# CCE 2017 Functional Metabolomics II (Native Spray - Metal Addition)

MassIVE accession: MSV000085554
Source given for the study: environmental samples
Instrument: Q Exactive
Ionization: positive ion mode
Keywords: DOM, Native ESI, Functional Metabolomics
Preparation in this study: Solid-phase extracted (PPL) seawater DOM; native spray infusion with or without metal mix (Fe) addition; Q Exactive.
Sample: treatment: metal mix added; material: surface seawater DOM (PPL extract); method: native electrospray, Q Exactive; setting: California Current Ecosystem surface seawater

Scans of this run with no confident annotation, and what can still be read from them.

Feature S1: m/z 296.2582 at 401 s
strong (>30%): 296.258 [precursor]
medium (5-30%): 81.070 [C6H9+] 93.070 [C7H9+] 95.086 [C7H11+] 107.086 [C8H11+ (C10H23NO2 lost)] 119.086 [C9H11+ (C9H23NO2 lost)] 121.101 124.112
weak (<5%): 105.070 [C8H9+ (C10H25NO2 lost)] 109.102 [C8H13+ (C10H21NO2 lost)] 123.117 [C9H15+ (C9H19NO2 lost)] 131.086 [C10H11+ (C8H23NO2 lost)] 145.102 [C11H13+ (C7H21NO2 lost)] 147.117 [C11H15+ (C7H19NO2 lost)] 149.132 [C11H17+ (C7H17NO2 lost)] 161.133 [C12H17+ (C6H17NO2 lost)] 279.122 279.232
What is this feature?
Best ion formula, uncertain: C18H34NO2+. The call may need more than this one scan.

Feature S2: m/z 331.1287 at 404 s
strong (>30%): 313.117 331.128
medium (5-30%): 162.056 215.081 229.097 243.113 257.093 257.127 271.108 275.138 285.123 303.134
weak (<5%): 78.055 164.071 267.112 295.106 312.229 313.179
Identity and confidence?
Neutral losses: CH2O2 to 285.123, C2H4O2 to 271.108. Low-mass fragments fit 78.055 C2H8NO2+.

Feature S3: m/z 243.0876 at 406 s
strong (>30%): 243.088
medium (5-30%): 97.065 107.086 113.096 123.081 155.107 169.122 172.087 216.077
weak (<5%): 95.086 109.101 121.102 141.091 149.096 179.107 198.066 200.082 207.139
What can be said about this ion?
Neutral losses: HCN to 216.077, HNCO to 200.082, CH3NO to 198.066. Low-mass fragments fit 155.107 C9H15O2+, 149.096 C10H13O+, 141.091 C8H13O2+, 123.081 C8H11O+, 113.096 C7H13O+, 109.101 C8H13+, 107.086 C8H11+, 97.065 C6H9O+, 95.086 C7H11+.

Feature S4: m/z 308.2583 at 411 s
strong (>30%): 308.258 [precursor]
medium (5-30%): 81.071 [C6H9+] 84.081 [C5H10N+] 93.070 [C7H9+] 95.086 [C7H11+] 105.070 [C8H9+] 107.086 [C8H11+] 109.102 [C8H13+ (C11H21NO2 lost)] 119.086 [C9H11+ (C10H23NO2 lost)] 121.101 133.101 [C10H13+ (C9H21NO2 lost)] 138.128 [C9H16N+ (C10H18O2 lost)] 145.101 [C11H13+ (C8H21NO2 lost)] 159.117 [C12H15+ (C7H19NO2 lost)] 164.143 [C11H18N+ (C8H16O2 lost)] 173.132
weak (<5%): 98.097 [C6H12N+] 135.117 [C10H15+ (C9H19NO2 lost)]
Which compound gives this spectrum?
Likely formula C19H33NO2 ([M+H]+, ion C19H34NO2+).

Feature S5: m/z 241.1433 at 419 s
strong (>30%): 98.976 107.086 [C8H11+ (C5H10O4 lost)] 121.101 123.081 [C8H11O+ (C5H10O3 lost)] 125.096 [C8H13O+ (C5H8O3 lost)] 159.117 [C12H15+ (CH6O4 lost)] 163.112 [C11H15O+ (C2H6O3 lost)] 165.091 [C10H13O2+ (C3H8O2 lost)] 177.127 [C12H17O+ (CH2O2 + H2O lost)] 181.122 [C11H17O2+ (C2H4O2 lost)] 205.122 [C13H17O2+ (2 H2O lost)] 223.133 [C13H19O3+ (H2O lost)] 241.143 [precursor]
medium (5-30%): 116.986 119.086 [C9H11+ (C4H10O4 lost)] 135.117 [C10H15+ (C3H6O4 lost)] 145.101 [C11H13+ (C2H8O4 lost)] 147.080 [C10H11O+ (C3H10O3 lost)]
Best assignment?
Likely formula C13H20O4 ([M+H]+, ion C13H21O4+).

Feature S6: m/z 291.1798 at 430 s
strong (>30%): 107.086 [C8H11+ (C6H16O6 lost)] 121.101 139.112 [C9H15O+ (C5H12O5 lost)] 149.096 [C10H13O+ (C4H14O5 lost)] 167.107
medium (5-30%): 79.055 [C6H7+] 85.029 [C4H5O2+] 93.070 [C7H9+ (C7H18O6 lost)] 97.065 [C6H9O+ (C8H18O5 lost)] 101.060 [C5H9O2+ (C9H18O4 lost)] 105.070 [C8H9+ (C6H18O6 lost)] 111.044 [C6H7O2+ (C8H20O4 lost)] 113.060 [C6H9O2+ (C8H18O4 lost)] 125.097 [C8H13O+ (C6H14O5 lost)] 129.055 [C6H9O3+ (C8H18O3 lost)] 131.086 [C10H11+ (C4H16O6 lost)] 159.065 [C7H11O4+ (C7H16O2 lost)] 241.143
Best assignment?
Likely formula C14H26O6 ([M+H]+, ion C14H27O6+).

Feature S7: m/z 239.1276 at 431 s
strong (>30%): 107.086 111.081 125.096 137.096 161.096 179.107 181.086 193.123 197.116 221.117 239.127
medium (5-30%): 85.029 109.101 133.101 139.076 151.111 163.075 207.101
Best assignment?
Neutral losses: H2O to 221.117, CH2O2 to 193.123, C2H4O2 to 179.107, C5H8O4 to 107.086. Low-mass fragments fit 139.076 C8H11O2+, 137.096 C9H13O+, 133.101 C10H13+, 125.096 C8H13O+, 111.081 C7H11O+, 109.101 C8H13+, 107.086 C8H11+, 85.029 C4H5O2+.

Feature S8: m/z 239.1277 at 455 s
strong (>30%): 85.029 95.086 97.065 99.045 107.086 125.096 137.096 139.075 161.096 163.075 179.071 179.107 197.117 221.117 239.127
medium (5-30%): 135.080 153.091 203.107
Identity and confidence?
Neutral losses: H2O to 221.117, C2H2O to 197.117, C2H4O2 to 179.107, C5H8O4 to 107.086. Low-mass fragments fit 137.096 C9H13O+, 125.096 C8H13O+, 107.086 C8H11+, 99.045 C5H7O2+, 97.065 C6H9O+, 95.086 C7H11+, 85.029 C4H5O2+.

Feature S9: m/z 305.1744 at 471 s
strong (>30%): 247.133 [C15H19O3+ (C3H6O lost)] 287.165 [C18H23O3+ (H2O lost)] 305.175 [precursor]
medium (5-30%): 85.029 [C4H5O2+] 107.086 [C8H11+ (C10H14O4 lost)] 109.065 [C7H9O+ (C11H16O3 lost)] 123.117 [C9H15+ (C9H10O4 lost)] 135.081 [C9H11O+ (C9H14O3 lost)] 137.060 [C8H9O2+ (C10H16O2 lost)] 151.075 [C9H11O2+ (C9H14O2 lost)] 163.076 [C10H11O2+ (C8H14O2 lost)] 187.112 [C13H15O+ (C5H10O3 lost)] 227.143 [C16H19O+ (C2H6O3 lost)] 231.102 [C14H15O3+ (C4H10O lost)] 245.154 [C16H21O2+ (C2H4O2 lost)] 259.170 [C17H23O2+ (CH2O2 lost)] 263.164 [C16H23O3+ (C2H2O lost)] 269.154 [C18H21O2+ (2 H2O lost)]
Which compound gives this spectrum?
Composition C18H25O4+; not identified further. A better scan would help confirm this.

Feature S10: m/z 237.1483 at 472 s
strong (>30%): 237.148 [precursor]
medium (5-30%): 131.086 [C10H11+ (C4H10O3 lost)] 135.080 [C9H11O+ (C5H10O2 lost)] 159.117 [C12H15+ (C2H6O3 lost)] 161.096 [C11H13O+ (C3H8O2 lost)] 163.075 [C10H11O2+ (C4H10O lost)] 177.091 [C11H13O2+ (C3H8O lost)] 177.127 [C12H17O+ (C2H4O2 lost)] 181.086 [C10H13O3+ (C4H8 lost)] 219.138 [C14H19O2+ (H2O lost)]
weak (<5%): 107.086 [C8H11+ (C6H10O3 lost)] 121.065 [C8H9O+ (C6H12O2 lost)] 137.060 [C8H9O2+ (C6H12O lost)] 145.101 [C11H13+ (C3H8O3 lost)] 173.132 [C13H17+ (CH2O2 + H2O lost)] 179.106 201.128 [C14H17O+ (2 H2O lost)] 205.122 [C13H17O2+ (CH4O lost)]
Annotation?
Likely formula C14H20O3 ([M+H]+, ion C14H21O3+).

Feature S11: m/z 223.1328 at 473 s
strong (>30%): 85.029 [C4H5O2+ (C9H14O lost)] 107.086 [C8H11+ (C5H8O3 lost)] 121.102 139.112 [C9H15O+ (C4H4O2 lost)] 149.023 163.112 [C11H15O+ (C2H4O2 lost)] 165.091 [C10H13O2+ (C3H6O lost)] 205.122 [C13H17O2+ (H2O lost)] 223.132 [precursor]
medium (5-30%): 83.086 [C6H11+ (C7H8O3 lost)] 125.060 [C7H9O2+ (C6H10O lost)] 125.096 [C8H13O+ (C5H6O2 lost)] 139.075 [C8H11O2+ (C5H8O lost)] 145.101 [C11H13+ (C2H6O3 lost)] 159.117 [C12H15+ (CH2O2 + H2O lost)] 167.070 [C9H11O3+ (C4H8 lost)] 177.128 [C12H17O+ (CH2O2 lost)] 181.122 [C11H17O2+ (C2H2O lost)]
Which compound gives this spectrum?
Likely formula C13H18O3 ([M+H]+, ion C13H19O3+).

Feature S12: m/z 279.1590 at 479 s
strong (>30%): 149.023 [C8H5O3+ (C8H18O lost)] 261.148 279.159 [precursor]
medium (5-30%): 93.070 [C7H9+ (C9H14O4 lost)] 97.065 [C6H9O+ (C10H14O3 lost)] 107.086 [C8H11+ (C8H12O4 lost)] 131.086 [C10H11+ (C6H12O4 lost)] 135.081 [C9H11O+ (C7H12O3 lost)] 159.117 [C12H15+ (C4H8O4 lost)] 173.133 [C13H17+ (C3H6O4 lost)] 187.112 [C13H15O+ (C3H8O3 lost)] 201.127 215.143 [C15H19O+ (CH2O2 + H2O lost)] 219.137 233.153 237.149 [C14H21O3+ (C2H2O lost)] 261.112 261.241
What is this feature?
Composition C16H23O4+; not identified further.

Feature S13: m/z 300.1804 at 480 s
strong (>30%): 155.107 [C9H15O2+ (C6H11NO3 lost)] 223.133 [C13H19O3+ (C2H7NO2 lost)] 265.143 [C15H21O4+ (H2O + NH3 lost)] 283.154
medium (5-30%): 97.065 [C6H9O+] 107.086 [C8H11+ (C7H15NO5 lost)] 113.060 [C6H9O2+ (C9H17NO3 lost)] 113.096 [C7H13O+ (C8H13NO4 lost)] 123.081 [C8H11O+ (C7H15NO4 lost)] 125.096 [C8H13O+ (C7H13NO4 lost)] 163.112 [C11H15O+ (C4H11NO4 lost)] 181.086 [C10H13O3+ (C5H13NO2 lost)] 181.122 205.122 [C13H17O2+ (C2H9NO3 lost)] 207.102 [C12H15O3+ (C3H11NO2 lost)] 219.138 [C14H19O2+ (CH7NO3 lost)] 225.112 [C12H17O4+ (C3H9NO lost)] 247.133 [C15H19O3+ (2 H2O + NH3 lost)]
What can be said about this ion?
Likely formula C15H22O5 ([M+NH4]+, ion C15H26NO5+).

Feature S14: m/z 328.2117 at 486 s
strong (>30%): 155.107 [C9H15O2+ (C8H15NO3 lost)]
medium (5-30%): 95.086 [C7H11+] 97.065 [C6H9O+] 113.096 [C7H13O+] 135.117 [C10H15+ (C7H15NO5 lost)] 137.096 [C9H13O+ (C8H17NO4 lost)] 219.138 [C14H19O2+ (C3H11NO3 lost)] 233.116 247.133 251.128 [C14H19O4+ (C3H11NO lost)] 265.144 [C15H21O4+ (C2H9NO lost)] 275.127 293.139 293.175 [C17H25O4+ (H2O + NH3 lost)] 311.149 328.213 [precursor]
weak (<5%): 215.106 312.208
What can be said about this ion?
Best ion formula, uncertain: C17H30NO5+.

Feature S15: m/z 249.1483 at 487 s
strong (>30%): 231.137 249.148 [precursor]
medium (5-30%): 95.050 [C6H7O+ (C9H14O2 lost)] 105.071 [C8H9+ (C7H12O3 lost)] 107.086 [C8H11+ (C7H10O3 lost)] 119.086 [C9H11+ (C6H10O3 lost)] 121.102 145.102 [C11H13+ (C4H8O3 lost)] 147.081 [C10H11O+ (C5H10O2 lost)] 149.097 [C10H13O+ (C5H8O2 lost)] 161.097 [C11H13O+ (C4H8O2 lost)] 171.117 [C13H15+ (C2H6O3 lost)] 185.133 [C14H17+ (CH2O2 + H2O lost)] 189.128 [C13H17O+ (C2H4O2 lost)] 193.086 [C11H13O3+ (C4H8 lost)] 203.144 [C14H19O+ (CH2O2 lost)] 213.127 [C15H17O+ (2 H2O lost)] 217.123 [C14H17O2+ (CH4O lost)]
What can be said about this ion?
Likely formula C15H20O3 ([M+H]+, ion C15H21O3+).

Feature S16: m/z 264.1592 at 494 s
strong (>30%): 109.029 [C6H5O2+ (C9H17NO lost)] 247.133 [C15H19O3+ (NH3 lost)] 264.159 [precursor]
medium (5-30%): 150.091 [C9H12NO+ (C6H10O2 lost)] 192.102 [C11H14NO2+ (C4H8O lost)] 204.138 [C13H18NO+ (C2H4O2 lost)] 210.113 [C11H16NO3+ (C4H6 lost)] 222.149 223.064 225.043 236.164
weak (<5%): 105.070 [C8H9+ (C7H13NO3 lost)] 159.117 [C12H15+ (C3H7NO3 lost)] 187.112 [C13H15O+ (C2H7NO2 lost)] 194.154 [C12H20NO+ (C3H2O2 lost)] 205.122 [C13H17O2+ (C2H5NO lost)] 227.022 246.151 [C15H20NO2+ (H2O lost)]
Annotation?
Likely formula C15H21NO3 ([M+H]+, ion C15H22NO3+).

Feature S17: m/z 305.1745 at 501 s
strong (>30%): 85.029 [C4H5O2+] 207.138 [C13H19O2+ (C5H6O2 lost)] 287.164 287.200 305.175 [precursor]
medium (5-30%): 107.086 [C8H11+ (C10H14O4 lost)] 109.065 [C7H9O+ (C11H16O3 lost)] 145.101 [C11H13+ (C7H12O4 lost)] 151.075 [C9H11O2+ (C9H14O2 lost)] 163.076 [C10H11O2+ (C8H14O2 lost)] 165.092 [C10H13O2+ (C8H12O2 lost)] 189.127 211.148 [C16H19+ (C2H6O4 lost)] 245.153 247.132 259.169 [C17H23O2+ (CH2O2 lost)] 269.190 287.128
What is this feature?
Best ion formula, uncertain: C18H25O4+.

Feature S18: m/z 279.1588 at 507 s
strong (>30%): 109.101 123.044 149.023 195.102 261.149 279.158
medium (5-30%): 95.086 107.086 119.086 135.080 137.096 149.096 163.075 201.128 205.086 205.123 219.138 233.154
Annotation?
Neutral losses: H2O to 261.149, CH2O2 to 233.154, C2H4O2 to 219.138. Low-mass fragments fit 149.096 C10H13O+, 137.096 C9H13O+, 123.044 C7H7O2+, 119.086 C9H11+, 109.101 C8H13+, 107.086 C8H11+, 95.086 C7H11+.

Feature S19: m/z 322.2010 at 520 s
strong (>30%): 322.202 [precursor]
medium (5-30%): 121.065 [C8H9O+] 124.076 [C7H10NO+ (C11H18O3 lost)] 220.134 [C13H18NO2+ (C5H10O2 lost)] 287.163 304.159 304.190 305.175 [C18H25O4+ (NH3 lost)]
weak (<5%): 93.070 [C7H9+] 109.102 [C8H13+] 138.092 [C8H12NO+ (C10H16O3 lost)] 187.112 [C13H15O+ (C5H13NO3 lost)] 192.139 [C12H18NO+ (C6H10O3 lost)] 245.154 [C16H21O2+ (C2H7NO2 lost)] 259.169 [C17H23O2+ (CH5NO2 lost)] 305.139 312.173 312.204
What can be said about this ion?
Composition C18H28NO4+; not identified further.

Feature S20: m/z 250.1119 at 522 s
strong (>30%): 182.050 [C6H8N5S+ (C5H8 lost)] 250.112 [precursor]
medium (5-30%): 194.050 [C7H8N5S+ (C4H8 lost)]
weak (<5%): 134.046 [C5H4N5+ (C6H12S lost)] 165.023
What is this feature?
Tentatively N-(3-methylbut-2-enyl)-2-methylsulfanyl-7H-purin-6-amine, CSc1nc(NCC=C(C)C)c2[nH]cnc2n1 (C11H15N5S, [M+H]+).
Candidates for C11H15N5S [M+H]+, with the chance of each: 61% N-(3-methylbut-2-enyl)-2-methylsulfanyl-7H-purin-6-amine, CSc1nc(NCC=C(C)C)c2[nH]cnc2n1; 39% other

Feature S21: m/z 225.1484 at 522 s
strong (>30%): 109.102 [C8H13+ (C5H8O3 lost)] 149.096 [C10H13O+ (C3H8O2 lost)] 207.138 [C13H19O2+ (H2O lost)] 225.149 [precursor]
medium (5-30%): 85.029 [C4H5O2+ (C9H16O lost)] 95.086 [C7H11+ (C6H10O3 lost)] 99.045 [C5H7O2+ (C8H14O lost)] 100.113 107.086 [C8H11+ (C5H10O3 lost)] 119.086 [C9H11+ (C4H10O3 lost)] 121.101 123.081 [C8H11O+ (C5H10O2 lost)] 123.117 [C9H15+ (C4H6O3 lost)] 147.117 [C11H15+ (C2H6O3 lost)] 161.133 [C12H17+ (CH2O2 + H2O lost)] 165.091 [C10H13O2+ (C3H8O lost)] 165.127 [C11H17O+ (C2H4O2 lost)] 189.127 [C13H17O+ (2 H2O lost)]
Identity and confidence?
Likely formula C13H20O3 ([M+H]+, ion C13H21O3+).

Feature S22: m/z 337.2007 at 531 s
strong (>30%): 151.076 [C9H11O2+ (C10H18O3 lost)] 235.133 [C14H19O3+ (C5H10O2 lost)] 337.200 [precursor]
medium (5-30%): 97.029 [C5H5O2+] 109.065 [C7H9O+] 135.080 [C9H11O+] 171.117 [C13H15+ (C6H14O5 lost)] 175.112 [C12H15O+ (C7H14O4 lost)] 189.127 [C13H17O+ (C6H12O4 lost)] 207.137 217.123 [C14H17O2+ (C5H12O3 lost)] 259.132 273.149 [C17H21O3+ (C2H8O2 lost)] 301.143 305.174 319.154 319.189 320.157
Best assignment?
Likely formula C19H28O5 ([M+H]+, ion C19H29O5+).

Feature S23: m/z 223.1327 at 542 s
strong (>30%): 85.029 [C4H5O2+ (C9H14O lost)] 139.112 [C9H15O+ (C4H4O2 lost)] 163.112 [C11H15O+ (C2H4O2 lost)] 165.091 [C10H13O2+ (C3H6O lost)] 223.133 [precursor]
medium (5-30%): 107.086 [C8H11+ (C5H8O3 lost)] 109.101 [C8H13+ (C5H6O3 lost)] 121.101 123.081 [C8H11O+ (C5H8O2 lost)] 125.096 [C8H13O+ (C5H6O2 lost)] 137.096 [C9H13O+ (C4H6O2 lost)] 145.101 [C11H13+ (C2H6O3 lost)] 149.024 149.096 [C10H13O+ (C3H6O2 lost)] 159.117 [C12H15+ (CH2O2 + H2O lost)] 177.127 [C12H17O+ (CH2O2 lost)] 181.122 [C11H17O2+ (C2H2O lost)] 205.122 [C13H17O2+ (H2O lost)]
Annotation?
Likely formula C13H18O3 ([M+H]+, ion C13H19O3+).

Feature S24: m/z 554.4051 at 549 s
strong (>30%): 554.405 [precursor]
medium (5-30%): 95.086 [C7H11+] 156.102 [C8H14NO2+] 238.180 294.207 [C17H28NO3+] 312.217 444.347 [C28H46NO3+ (C3H10O4 lost)] 462.358 [C28H48NO4+ (C3H8O3 lost)] 480.367 500.373 518.385 [C31H52NO5+ (2 H2O lost)] 536.395 [C31H54NO6+ (H2O lost)]
weak (<5%): 107.086 [C8H11+] 121.101 147.117 [C11H15+] 210.149 [C12H20NO2+] 312.085 426.335
Annotation?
Likely formula C31H55NO7 ([M+H]+, ion C31H56NO7+).

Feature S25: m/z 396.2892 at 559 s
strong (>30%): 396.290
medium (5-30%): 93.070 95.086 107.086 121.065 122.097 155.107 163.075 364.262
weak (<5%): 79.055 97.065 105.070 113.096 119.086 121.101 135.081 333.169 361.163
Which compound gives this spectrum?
Low-mass fragments fit 135.081 C9H11O+, 122.097 C8H12N+, 121.065 C8H9O+, 119.086 C9H11+, 113.096 C7H13O+, 107.086 C8H11+, 105.070 C8H9+, 97.065 C6H9O+, 95.086 C7H11+, 93.070 C7H9+, 79.055 C6H7+.
